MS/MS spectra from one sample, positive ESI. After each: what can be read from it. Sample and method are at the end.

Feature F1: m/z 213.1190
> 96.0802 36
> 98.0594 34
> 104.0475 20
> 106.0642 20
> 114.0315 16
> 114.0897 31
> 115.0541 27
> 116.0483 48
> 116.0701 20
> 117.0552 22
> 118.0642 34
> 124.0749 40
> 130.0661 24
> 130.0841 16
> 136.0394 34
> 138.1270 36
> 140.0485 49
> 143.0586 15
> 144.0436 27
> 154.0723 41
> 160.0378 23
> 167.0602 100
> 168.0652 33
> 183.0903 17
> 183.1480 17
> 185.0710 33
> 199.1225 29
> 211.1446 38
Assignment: Fragments with one fitting formula: 116.0701 C5H10NO2+. RT = 219 s

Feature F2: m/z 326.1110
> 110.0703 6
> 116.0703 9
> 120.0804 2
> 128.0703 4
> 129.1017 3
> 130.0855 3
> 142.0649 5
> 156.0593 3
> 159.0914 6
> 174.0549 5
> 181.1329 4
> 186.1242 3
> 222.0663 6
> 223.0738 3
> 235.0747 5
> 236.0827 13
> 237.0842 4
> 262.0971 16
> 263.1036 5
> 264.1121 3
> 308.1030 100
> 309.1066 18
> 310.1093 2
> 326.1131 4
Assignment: Reads as metal adduct ion. (p = 0.55). RT = 220 s

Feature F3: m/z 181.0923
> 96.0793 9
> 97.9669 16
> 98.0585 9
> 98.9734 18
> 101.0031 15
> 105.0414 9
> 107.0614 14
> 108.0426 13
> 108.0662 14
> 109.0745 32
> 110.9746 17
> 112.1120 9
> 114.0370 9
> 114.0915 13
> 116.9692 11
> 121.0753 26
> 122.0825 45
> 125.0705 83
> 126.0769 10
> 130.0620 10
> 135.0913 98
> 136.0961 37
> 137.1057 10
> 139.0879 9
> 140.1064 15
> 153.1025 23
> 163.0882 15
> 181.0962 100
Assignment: No confident match or formula. RT = 221 s

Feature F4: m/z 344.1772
> 96.0792 4
> 110.0705 9 [C5H8N3+]
> 114.0903 13 [C6H12NO+]
> 116.0696 100 [C5H10NO2+]
> 117.0730 7
> 120.0544 3
> 128.0800 3
> 128.1065 8 [C7H14NO+]
> 129.1026 4 [C6H13N2O+]
> 130.0649 9 [C9H8N+]
> 134.0703 8 [C7H8N3+]
> 137.0224 5 [C7H5O3+]
> 141.1015 9 [C7H13N2O+]
> 155.1171 6 [C8H15N2O+]
> 156.0791 4
> 156.1015 20 [C8H14NO2+]
> 181.1338 8 [C10H17N2O+]
> 183.0858 4
> 183.1124 6 [C9H15N2O2+]
> 198.1595 13 [C10H20N3O+]
> 201.1231 71 [C9H17N2O3+]
> 202.1264 6
> 210.1029 5 [C13H12N3+]
> 211.1107 56
> 212.1169 25
> 226.1540 4 [C11H20N3O2+]
> 325.2019 91
> 326.2061 22
Assignment: Ion C15H26N3O6+, likely [M+H]+ of C15H25N3O6; structure open. This scan alone may not settle the call. (p = 0.73). RT = 229 s.
Possible structures for C15H25N3O6 [M+H]+ (probability): Asp-Ile-Pro, CCC(C)C(NC(=O)C(N)CC(=O)O)C(=O)N1CCCC1C(=O)O (0.41); Asp-Leu-Pro, CC(C)CC(NC(=O)C(N)CC(=O)O)C(=O)N1CCCC1C(=O)O (0.03); not listed (0.56)

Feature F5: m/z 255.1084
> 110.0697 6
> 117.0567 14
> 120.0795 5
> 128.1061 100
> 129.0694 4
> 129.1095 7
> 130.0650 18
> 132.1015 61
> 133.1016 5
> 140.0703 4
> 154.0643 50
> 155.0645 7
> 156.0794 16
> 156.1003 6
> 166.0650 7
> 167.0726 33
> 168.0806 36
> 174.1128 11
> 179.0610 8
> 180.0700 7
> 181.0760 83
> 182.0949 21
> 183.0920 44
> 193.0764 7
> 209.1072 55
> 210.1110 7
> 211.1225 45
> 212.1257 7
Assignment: Probably not a sample metabolite as such: calcium adduct ion, CaC12H23OS+. (p = 0.56). RT = 236 s

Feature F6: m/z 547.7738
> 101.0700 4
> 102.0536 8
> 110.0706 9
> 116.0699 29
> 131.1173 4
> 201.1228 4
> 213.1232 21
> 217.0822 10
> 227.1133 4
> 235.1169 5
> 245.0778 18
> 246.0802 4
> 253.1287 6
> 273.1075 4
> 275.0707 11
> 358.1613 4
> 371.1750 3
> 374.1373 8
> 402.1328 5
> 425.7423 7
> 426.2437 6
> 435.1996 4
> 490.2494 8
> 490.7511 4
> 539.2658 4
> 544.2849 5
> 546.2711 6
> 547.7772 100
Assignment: Fragments with one fitting formula: 116.0699 C5H10NO2+, 102.0536 C4H8NO2+, 101.0700 C4H9N2O+. RT = 242 s

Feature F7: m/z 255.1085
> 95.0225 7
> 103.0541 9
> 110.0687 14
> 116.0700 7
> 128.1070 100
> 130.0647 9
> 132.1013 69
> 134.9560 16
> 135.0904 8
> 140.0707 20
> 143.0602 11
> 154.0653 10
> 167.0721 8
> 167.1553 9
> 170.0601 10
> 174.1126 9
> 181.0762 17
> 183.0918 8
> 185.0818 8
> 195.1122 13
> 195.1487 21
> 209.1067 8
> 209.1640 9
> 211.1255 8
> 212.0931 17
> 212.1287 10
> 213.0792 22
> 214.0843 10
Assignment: Tentative composition C15H15N2O2+. This scan alone may not settle the call. RT = 244 s

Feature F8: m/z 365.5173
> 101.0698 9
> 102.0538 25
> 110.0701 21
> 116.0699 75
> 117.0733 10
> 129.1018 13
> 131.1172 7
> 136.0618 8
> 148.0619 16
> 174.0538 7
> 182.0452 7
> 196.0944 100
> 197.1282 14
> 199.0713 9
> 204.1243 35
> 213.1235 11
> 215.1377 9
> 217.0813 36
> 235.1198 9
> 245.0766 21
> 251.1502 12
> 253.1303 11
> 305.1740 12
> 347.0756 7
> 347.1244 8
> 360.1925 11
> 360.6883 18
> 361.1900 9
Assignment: Fragments with one fitting formula: 116.0699 C5H10NO2+, 102.0538 C4H8NO2+, 101.0698 C4H9N2O+. RT = 247 s

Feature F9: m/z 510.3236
> 116.0698 11 [C5H10NO2+]
> 169.1336 2
> 171.1490 12 [C9H19N2O+]
> 197.1290 5
> 199.1440 18 [C10H19N2O2+]
> 213.1233 100 [C10H17N2O3+]
> 214.1267 11
> 298.2116 2
> 312.1920 6 [C15H26N3O4+]
Assignment: [M+H]+ of C25H43N5O6; probably CC(C)C(N)C(=O)NC(C(=O)NC(C(=O)N1CCCC1C(=O)N1CCCC1C(=O)O)C(C)C)C(C)C or a near isomer. (p = 0.78). RT = 249 s.
Possible structures for C25H43N5O6 [M+H]+ (probability): CC(C)C(N)C(=O)NC(C(=O)NC(C(=O)N1CCCC1C(=O)N1CCCC1C(=O)O)C(C)C)C(C)C (0.78); not listed (0.22)

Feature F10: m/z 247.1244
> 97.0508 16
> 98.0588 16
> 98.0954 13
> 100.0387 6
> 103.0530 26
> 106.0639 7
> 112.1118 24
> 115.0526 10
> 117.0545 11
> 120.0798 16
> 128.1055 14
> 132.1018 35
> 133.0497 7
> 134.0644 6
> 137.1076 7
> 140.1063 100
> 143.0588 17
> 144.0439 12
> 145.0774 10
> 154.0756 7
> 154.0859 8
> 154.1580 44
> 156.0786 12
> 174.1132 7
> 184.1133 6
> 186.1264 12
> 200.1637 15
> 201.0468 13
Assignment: Fragments with one fitting formula: 137.1076 C8H13N2+, 112.1118 C7H14N+. RT = 250 s

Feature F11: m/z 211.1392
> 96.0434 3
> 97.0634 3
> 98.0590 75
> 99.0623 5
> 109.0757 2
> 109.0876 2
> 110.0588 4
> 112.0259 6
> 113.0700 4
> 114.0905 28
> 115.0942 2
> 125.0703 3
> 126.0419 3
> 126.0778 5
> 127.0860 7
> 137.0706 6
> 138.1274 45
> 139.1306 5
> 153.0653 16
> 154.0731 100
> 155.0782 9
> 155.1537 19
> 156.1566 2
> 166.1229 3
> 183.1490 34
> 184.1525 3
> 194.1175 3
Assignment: Fragments with one fitting formula: 155.1537 C9H19N2+, 138.1274 C9H16N+. RT = 251 s

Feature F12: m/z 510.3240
> 116.0697 12 [C5H10NO2+]
> 171.1494 12 [C9H19N2O+]
> 197.1280 4
> 199.1441 18 [C10H19N2O2+]
> 213.1235 100 [C10H17N2O3+]
> 214.1267 11
> 298.2123 4
> 312.1927 4 [C15H26N3O4+]
Assignment: [M+H]+ of C25H43N5O6; probably CC(C)C(N)C(=O)NC(C(=O)NC(C(=O)N1CCCC1C(=O)N1CCCC1C(=O)O)C(C)C)C(C)C or a near isomer. (p = 0.78). RT = 252 s.
Possible structures for C25H43N5O6 [M+H]+ (probability): CC(C)C(N)C(=O)NC(C(=O)NC(C(=O)N1CCCC1C(=O)N1CCCC1C(=O)O)C(C)C)C(C)C (0.78); not listed (0.22)

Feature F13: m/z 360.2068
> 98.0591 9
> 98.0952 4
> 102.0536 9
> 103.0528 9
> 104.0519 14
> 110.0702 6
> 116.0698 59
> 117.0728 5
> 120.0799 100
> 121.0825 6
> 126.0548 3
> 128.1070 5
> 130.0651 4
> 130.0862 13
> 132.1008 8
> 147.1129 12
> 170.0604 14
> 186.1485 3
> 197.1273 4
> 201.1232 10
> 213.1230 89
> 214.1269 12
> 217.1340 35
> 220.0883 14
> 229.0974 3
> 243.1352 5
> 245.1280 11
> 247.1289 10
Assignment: Fragments with one fitting formula: 116.0698 C5H10NO2+, 102.0536 C4H8NO2+. RT = 253 s

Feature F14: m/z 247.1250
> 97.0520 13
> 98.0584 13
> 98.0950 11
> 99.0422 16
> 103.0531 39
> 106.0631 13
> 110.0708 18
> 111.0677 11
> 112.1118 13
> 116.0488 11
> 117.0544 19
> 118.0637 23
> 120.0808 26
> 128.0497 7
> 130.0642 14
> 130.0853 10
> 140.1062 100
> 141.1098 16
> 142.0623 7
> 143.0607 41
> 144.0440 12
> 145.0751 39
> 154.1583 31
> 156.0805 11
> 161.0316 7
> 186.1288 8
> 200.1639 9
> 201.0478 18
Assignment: Candidate ion formulas, none certain: C10H19N2O5+ (82% of fragment height). Fragments with one fitting formula: 112.1118 C7H14N+, 98.0950 C6H12N+. RT = 254 s

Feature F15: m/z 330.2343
> 101.0699 9 [C4H9N2O+]
> 110.0701 31 [C5H8N3+]
> 116.0701 49 [C5H10NO2+]
> 118.0636 9 [C8H8N+]
> 118.0850 12 [C5H12NO2+]
> 120.0801 12
> 128.1062 88 [C7H14NO+]
> 129.1024 39 [C6H13N2O+]
> 130.0641 13 [C9H8N+]
> 130.0857 100 [C6H12NO2+]
> 131.0892 8
> 142.1222 9 [C8H16NO+]
> 144.0453 9 [C9H6NO+]
> 145.0768 10 [C9H9N2+]
> 147.1124 87 [C6H15N2O2+]
> 154.1587 9 [C10H20N+]
> 156.1377 82 [C9H18NO+]
> 157.1386 9
> 170.0601 31 [C11H8NO+]
> 171.0640 8
> 171.0768 9 [C7H11N2O3+]
> 182.0810 9
> 184.1338 18 [C10H18NO2+]
> 187.1427 18 [C9H19N2O2+]
> 213.1242 9
> 217.1180 9 [C9H17N2O4+]
> 229.1004 11
> 265.1528 8
Assignment: Tentative composition C16H32N3O4+. (p = 0.63). RT = 255 s

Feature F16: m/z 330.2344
> 98.0948 5 [C6H12N+]
> 100.1111 14 [C6H14N+]
> 102.0539 4 [C4H8NO2+]
> 110.0706 8 [C5H8N3+]
> 110.0950 5 [C7H12N+]
> 116.0696 20 [C5H10NO2+]
> 118.0849 15 [C5H12NO2+]
> 120.0801 10
> 127.0864 5 [C6H11N2O+]
> 128.1062 94 [C7H14NO+]
> 129.1018 19 [C6H13N2O+]
> 130.0649 7 [C9H8N+]
> 130.0857 100 [C6H12NO2+]
> 131.0878 7
> 136.0745 7 [C8H10NO+]
> 139.1221 9 [C8H15N2+]
> 144.0446 7 [C9H6NO+]
> 147.1126 71 [C6H15N2O2+]
> 148.1168 6
> 156.1379 63 [C9H18NO+]
> 157.1365 7
> 170.0600 17 [C11H8NO+]
> 171.1127 7 [C8H15N2O2+]
> 184.1328 11 [C10H18NO2+]
> 186.1231 4
> 213.1258 6
> 217.1176 9 [C9H17N2O4+]
> 330.2384 6 [precursor]
Assignment: Tentative composition C16H32N3O4+. (p = 0.63). RT = 257 s

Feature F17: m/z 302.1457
> 100.0211 2
> 104.0496 3
> 108.0438 5 [C6H6NO+]
> 110.0697 6 [C5H8N3+]
> 116.0696 10 [C5H10NO2+]
> 118.0644 16 [C8H8N+]
> 120.0800 3
> 128.0490 26 [C9H6N+]
> 128.0694 5 [C6H10NO2+]
> 130.0641 10 [C9H8N+]
> 132.0437 38 [C8H6NO+]
> 132.0803 4
> 133.0471 6
> 145.0755 3
> 146.0268 5
> 146.0593 43 [C9H8NO+]
> 147.0625 7
> 154.0503 5 [C7H8NO3+]
> 158.0831 2
> 159.0910 5 [C10H11N2+]
> 160.0219 4
> 167.0611 3
> 174.0553 100 [C10H8NO2+]
> 175.0577 9
> 188.0713 4
> 211.0866 3
> 239.0802 2
> 283.1069 2
Assignment: Tentatively trp-pro, NC(Cc1c[nH]c2ccccc12)C(=O)N1CCCC1C(=O)O or a related isomer (C16H19N3O3, [M+H]+). This scan alone may not settle the call. (p = 0.54). RT = 259 s.
Possible structures for C16H19N3O3 [M+H]+ (probability): trp-pro, NC(Cc1c[nH]c2ccccc12)C(=O)N1CCCC1C(=O)O (0.45); not listed (0.55)

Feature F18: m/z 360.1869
> 98.0594 7 [C5H8NO+]
> 98.0954 3
> 102.0539 2
> 103.0530 5 [C8H7+]
> 104.0517 9
> 110.0696 4
> 110.0959 3
> 116.0699 52 [C5H10NO2+]
> 117.0727 5
> 120.0801 100
> 121.0830 10
> 129.1021 6 [C6H13N2O+]
> 130.0651 4
> 130.0854 12 [C6H12NO2+]
> 147.1130 8 [C6H15N2O2+]
> 156.1010 4
> 167.0822 3
> 183.1493 2
> 188.1093 9
> 205.0991 2
> 211.1410 3
> 213.1233 96 [C10H17N2O3+]
> 214.1261 14
> 217.1335 28 [C13H17N2O+]
> 218.1351 3
> 220.0890 3
> 243.1336 3
> 245.1293 13 [C14H17N2O2+]
Assignment: [M+H]+ of C19H25N3O4; probably Phe-Pro-Pro, NC(Cc1ccccc1)C(=O)N1CCCC1C(=O)N1CCCC1C(=O)O or a near isomer. (p = 0.75). RT = 264 s.
Possible structures for C19H25N3O4 [M+H]+ (probability): Phe-Pro-Pro, NC(Cc1ccccc1)C(=O)N1CCCC1C(=O)N1CCCC1C(=O)O (0.75); Pro-Phe-Pro, O=C(NC(Cc1ccccc1)C(=O)N1CCCC1C(=O)O)C1CCCN1 (0.04); not listed (0.21)

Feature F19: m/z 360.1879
> 98.0589 8 [C5H8NO+]
> 98.0954 3
> 102.0543 3
> 103.0534 6 [C8H7+]
> 104.0518 4
> 110.0700 7 [C5H8N3+]
> 116.0697 53 [C5H10NO2+]
> 117.0720 2
> 120.0471 2
> 120.0798 100
> 121.0839 8
> 126.0547 3
> 130.0859 9 [C6H12NO2+]
> 132.1022 3
> 147.1119 7 [C6H15N2O2+]
> 156.1016 4
> 169.1322 2
> 188.1097 5
> 199.1055 2
> 201.1235 3
> 213.1233 97 [C10H17N2O3+]
> 214.1259 10
> 217.1331 26 [C13H17N2O+]
> 218.1371 4
> 245.1282 10 [C14H17N2O2+]
Assignment: [M+H]+ of C19H25N3O4; probably Phe-Pro-Pro, NC(Cc1ccccc1)C(=O)N1CCCC1C(=O)N1CCCC1C(=O)O or a near isomer. (p = 0.75). RT = 269 s.
Possible structures for C19H25N3O4 [M+H]+ (probability): Phe-Pro-Pro, NC(Cc1ccccc1)C(=O)N1CCCC1C(=O)N1CCCC1C(=O)O (0.75); not listed (0.25)

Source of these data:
Sample origin: Photorhabdus or Xenorhabdus
Acquired on: impact
Preparation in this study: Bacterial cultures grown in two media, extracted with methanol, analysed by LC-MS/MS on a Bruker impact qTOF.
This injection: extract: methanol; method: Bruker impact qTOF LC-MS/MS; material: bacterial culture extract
Study: PhotoXeno Thai screen
